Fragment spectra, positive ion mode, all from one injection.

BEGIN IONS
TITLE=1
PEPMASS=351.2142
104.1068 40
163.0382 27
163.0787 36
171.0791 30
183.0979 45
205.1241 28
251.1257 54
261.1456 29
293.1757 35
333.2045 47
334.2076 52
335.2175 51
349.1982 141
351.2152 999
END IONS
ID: Mass differences fit H2O to 333.2045. Composition C20H31O5+; not identified further. A better scan would help confirm this. Observed at 233 s.

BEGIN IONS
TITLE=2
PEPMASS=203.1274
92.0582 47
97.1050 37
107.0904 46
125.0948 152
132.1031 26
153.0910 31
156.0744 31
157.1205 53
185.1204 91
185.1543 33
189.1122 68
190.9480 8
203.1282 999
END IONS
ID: Composition C10H19O4+; not identified further. A better scan would help confirm this. Observed at 234 s.

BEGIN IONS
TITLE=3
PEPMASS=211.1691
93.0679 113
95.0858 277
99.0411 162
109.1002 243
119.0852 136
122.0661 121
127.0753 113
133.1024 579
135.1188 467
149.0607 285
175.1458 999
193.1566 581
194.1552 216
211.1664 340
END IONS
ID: Composition C13H23O2+; not identified further. A better scan would help confirm this. Observed at 235 s.

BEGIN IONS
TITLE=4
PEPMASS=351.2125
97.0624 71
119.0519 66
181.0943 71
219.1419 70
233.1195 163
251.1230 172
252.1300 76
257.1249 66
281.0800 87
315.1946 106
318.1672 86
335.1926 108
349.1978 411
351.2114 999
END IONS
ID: Ion formula probably C18H32NaO5+. Another ion of the same compound would help confirm this. Observed at 235 s.

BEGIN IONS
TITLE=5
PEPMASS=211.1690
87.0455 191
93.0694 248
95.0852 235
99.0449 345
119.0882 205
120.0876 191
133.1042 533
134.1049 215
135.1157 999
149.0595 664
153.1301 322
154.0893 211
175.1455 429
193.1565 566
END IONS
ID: Composition C13H23O2+; not identified further. Observed at 236 s.

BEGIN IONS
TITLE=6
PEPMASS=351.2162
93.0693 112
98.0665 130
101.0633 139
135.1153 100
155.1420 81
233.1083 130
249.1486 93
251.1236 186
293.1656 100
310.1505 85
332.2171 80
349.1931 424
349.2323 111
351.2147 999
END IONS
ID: Ion formula probably C20H31O5+. Observed at 236 s.

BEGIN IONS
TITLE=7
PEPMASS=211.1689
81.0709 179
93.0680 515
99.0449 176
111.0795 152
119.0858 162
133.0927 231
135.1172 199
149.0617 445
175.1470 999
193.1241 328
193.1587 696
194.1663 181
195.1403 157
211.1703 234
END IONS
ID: Mass differences fit H2O to 193.1587, 2 H2O to 175.1470. Likely formula C13H22O2 ([M+H]+, ion C13H23O2+). (p = 0.72). Observed at 237 s.

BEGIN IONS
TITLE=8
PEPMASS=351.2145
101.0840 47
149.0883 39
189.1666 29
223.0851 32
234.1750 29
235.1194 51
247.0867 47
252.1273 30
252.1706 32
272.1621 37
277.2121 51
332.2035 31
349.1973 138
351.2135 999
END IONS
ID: Mass differences fit C2H2O3 to 277.2121. Ion formula probably C20H31O5+. A better scan would help confirm this. Observed at 238 s.

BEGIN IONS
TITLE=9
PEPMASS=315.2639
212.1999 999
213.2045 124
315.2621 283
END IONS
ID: Tentatively 2-[3-(decanoylamino)propyl-dimethylazaniumyl]acetate, CCCCCCCCCC(=O)NCCC[N+](C)(C)CC(=O)[O-] (C17H34N2O3, [M+H]+). (p = 0.54). Observed at 240 s.
Ranked candidates for C17H34N2O3 [M+H]+: 2-[3-(decanoylamino)propyl-dimethylazaniumyl]acetate, CCCCCCCCCC(=O)NCCC[N+](C)(C)CC(=O)[O-]: 54% | not listed: 46%

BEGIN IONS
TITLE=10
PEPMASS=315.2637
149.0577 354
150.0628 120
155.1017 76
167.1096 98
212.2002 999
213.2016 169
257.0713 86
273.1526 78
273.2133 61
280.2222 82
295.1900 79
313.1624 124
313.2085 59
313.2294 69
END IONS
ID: Ion formula probably C17H35N2O3+. (p = 0.59). Observed at 242 s.
Ranked candidates: 2-[3-(decanoylamino)propyl-dimethylazaniumyl]acetate, CCCCCCCCCC(=O)NCCC[N+](C)(C)CC(=O)[O-] as [M+H]+: 29% | carboxymethyl-[3-(decanoylamino)propyl]-dimethylazanium, CCCCCCCCCC(=O)NCCC[N+](C)(C)CC(=O)O as [M]+: 5% | not listed: 66%

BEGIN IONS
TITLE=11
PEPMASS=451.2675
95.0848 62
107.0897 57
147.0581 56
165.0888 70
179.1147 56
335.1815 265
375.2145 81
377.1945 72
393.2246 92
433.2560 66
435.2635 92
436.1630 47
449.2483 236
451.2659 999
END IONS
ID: Mass differences fit H2O to 433.2560. Low-mass fragments fit 95.0848 C7H11+. Observed at 242 s.

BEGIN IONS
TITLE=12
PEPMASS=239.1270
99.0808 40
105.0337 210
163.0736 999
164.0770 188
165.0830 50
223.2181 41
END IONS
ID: Likely formula C13H18O4 ([M+H]+, ion C13H19O4+). Class: Benzene and substituted derivatives. A better scan would help confirm this. (p = 0.93). Observed at 244 s.
Ranked candidates for C13H18O4 [M+H]+: 1-(2-hydroxypropoxy)propan-2-yl benzoate, CC(O)COCC(C)OC(=O)c1ccccc1: 17% | 1-(1-hydroxypropan-2-yloxy)propan-2-yl benzoate, CC(CO)OCC(C)OC(=O)c1ccccc1: 8% | 2-(2-hydroxypropoxy)propyl benzoate, CC(O)COC(C)COC(=O)c1ccccc1: 8% | 3-(3-hydroxypropoxy)propyl benzoate, O=C(OCCCOCCCO)c1ccccc1: 5% | 2-(1-hydroxypropan-2-yloxy)propyl benzoate, CC(CO)OC(C)COC(=O)c1ccccc1: 4% | not listed: 58%

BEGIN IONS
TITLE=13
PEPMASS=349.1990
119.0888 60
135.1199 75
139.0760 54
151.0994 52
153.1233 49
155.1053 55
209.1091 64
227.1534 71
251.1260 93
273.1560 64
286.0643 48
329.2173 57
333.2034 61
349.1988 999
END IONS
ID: Ion formula probably C20H29O5+. A better scan would help confirm this. Observed at 245 s.

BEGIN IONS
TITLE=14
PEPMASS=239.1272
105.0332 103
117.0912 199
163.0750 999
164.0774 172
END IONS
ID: Likely formula C13H18O4 ([M+H]+, ion C13H19O4+). Class: Benzene and substituted derivatives. A better scan would help confirm this. (p = 0.89). Observed at 246 s.

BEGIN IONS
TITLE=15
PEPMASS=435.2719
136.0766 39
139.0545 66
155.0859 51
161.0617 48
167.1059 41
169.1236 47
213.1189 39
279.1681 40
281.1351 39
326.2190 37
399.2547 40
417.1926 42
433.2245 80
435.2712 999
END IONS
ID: Low-mass fragments fit 155.0859 C12H11+, 136.0766 C8H10NO+. Commonly read as 136.0766 (tyrosine immonium), though other structures fit. Observed at 246 s.

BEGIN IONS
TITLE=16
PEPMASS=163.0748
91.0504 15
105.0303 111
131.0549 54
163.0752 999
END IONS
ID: Likely formula C10H10O2 ([M+H]+, ion C10H11O2+). Observed at 247 s.

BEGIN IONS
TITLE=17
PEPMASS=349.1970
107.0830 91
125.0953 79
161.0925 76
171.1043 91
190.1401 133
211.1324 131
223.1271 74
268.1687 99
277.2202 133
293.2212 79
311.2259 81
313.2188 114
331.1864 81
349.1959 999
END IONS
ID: Mass differences fit H2O to 331.1864, HCl to 313.2188. Observed at 248 s.

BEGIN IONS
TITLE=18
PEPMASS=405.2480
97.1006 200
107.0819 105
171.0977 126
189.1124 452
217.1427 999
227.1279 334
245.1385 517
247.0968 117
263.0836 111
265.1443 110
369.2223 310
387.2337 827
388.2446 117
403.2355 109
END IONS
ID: Ion formula probably C20H37O8+. Observed at 249 s.

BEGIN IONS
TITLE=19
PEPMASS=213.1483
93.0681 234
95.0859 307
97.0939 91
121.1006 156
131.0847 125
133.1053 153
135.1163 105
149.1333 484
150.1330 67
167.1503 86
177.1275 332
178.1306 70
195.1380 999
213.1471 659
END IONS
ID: Mass differences fit H2O to 195.1380, 2 H2O to 177.1275, CH2O2 + H2O to 149.1333. Likely formula C12H20O3 ([M+H]+, ion C12H21O3+). (p = 0.75). Observed at 249 s.

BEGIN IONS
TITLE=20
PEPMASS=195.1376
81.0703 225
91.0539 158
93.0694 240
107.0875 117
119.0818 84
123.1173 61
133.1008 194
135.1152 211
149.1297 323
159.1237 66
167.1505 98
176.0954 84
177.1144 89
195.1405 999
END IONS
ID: Low-mass fragments fit 133.1008 C10H13+, 123.1173 C9H15+, 93.0694 C7H9+, 91.0539 C7H7+, 81.0703 C6H9+. Commonly read as 91.0539 (benzyl or tropylium), though other structures fit. Observed at 251 s.

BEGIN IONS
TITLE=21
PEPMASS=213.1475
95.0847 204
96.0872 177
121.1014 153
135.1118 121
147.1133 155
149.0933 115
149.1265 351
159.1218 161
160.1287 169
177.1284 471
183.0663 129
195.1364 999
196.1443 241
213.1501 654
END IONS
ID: Mass differences fit H2O to 195.1364. Low-mass fragments fit 121.1014 C9H13+. Observed at 252 s.

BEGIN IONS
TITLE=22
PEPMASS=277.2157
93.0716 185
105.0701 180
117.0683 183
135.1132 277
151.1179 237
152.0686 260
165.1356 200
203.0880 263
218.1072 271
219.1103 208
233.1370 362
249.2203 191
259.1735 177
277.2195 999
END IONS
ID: Mass differences fit CO to 249.2203. Low-mass fragments fit 105.0701 C8H9+. Observed at 252 s.

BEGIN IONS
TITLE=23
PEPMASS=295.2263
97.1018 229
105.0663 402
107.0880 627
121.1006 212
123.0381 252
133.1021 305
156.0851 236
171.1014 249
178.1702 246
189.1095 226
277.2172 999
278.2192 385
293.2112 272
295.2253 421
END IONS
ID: Composition C18H31O3+; not identified further. Observed at 253 s.

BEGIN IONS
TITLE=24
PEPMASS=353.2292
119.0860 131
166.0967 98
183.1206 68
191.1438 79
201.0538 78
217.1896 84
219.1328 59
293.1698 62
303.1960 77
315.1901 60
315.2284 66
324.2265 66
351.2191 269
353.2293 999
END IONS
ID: Ion formula probably C20H33O5+. A better scan would help confirm this. Observed at 253 s.

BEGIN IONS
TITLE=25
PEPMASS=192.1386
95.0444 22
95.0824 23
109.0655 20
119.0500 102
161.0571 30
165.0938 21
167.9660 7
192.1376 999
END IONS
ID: Ion formula probably C12H18NO+. Class: Benzene and substituted derivatives. (p = 0.88). Observed at 254 s.

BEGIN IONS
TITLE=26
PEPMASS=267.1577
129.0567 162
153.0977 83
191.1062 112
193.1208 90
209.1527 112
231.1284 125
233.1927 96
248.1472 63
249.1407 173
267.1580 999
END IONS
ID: Ion formula probably C15H23O4+. A better scan would help confirm this. Observed at 254 s.

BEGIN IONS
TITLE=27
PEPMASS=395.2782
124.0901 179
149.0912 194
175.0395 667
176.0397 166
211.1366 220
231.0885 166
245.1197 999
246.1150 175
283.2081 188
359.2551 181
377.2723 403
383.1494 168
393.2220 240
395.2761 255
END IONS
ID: Mass differences fit 2 H2O to 359.2551. Ion formula probably C23H39O5+. Much of the strong signal is not assigned to this ion. Observed at 255 s.

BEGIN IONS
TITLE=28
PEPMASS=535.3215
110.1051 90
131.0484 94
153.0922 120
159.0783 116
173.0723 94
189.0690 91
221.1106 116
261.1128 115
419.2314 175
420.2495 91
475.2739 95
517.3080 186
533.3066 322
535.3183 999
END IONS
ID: Mass differences fit H2O to 517.3080. Observed at 256 s.

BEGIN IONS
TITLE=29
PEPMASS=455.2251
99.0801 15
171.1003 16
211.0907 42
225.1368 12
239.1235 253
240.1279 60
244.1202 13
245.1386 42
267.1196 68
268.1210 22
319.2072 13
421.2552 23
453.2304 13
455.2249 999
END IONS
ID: Ion formula probably C21H36NaO9+. Observed at 257 s.

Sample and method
Sample origin: Homo sapiens
MS platform: maXis
Preparation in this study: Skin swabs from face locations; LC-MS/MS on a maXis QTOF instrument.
Treatment: Colgate facial cleanser
Material: facial skin swab
Time: day 1, 24 hours after first use
Dataset: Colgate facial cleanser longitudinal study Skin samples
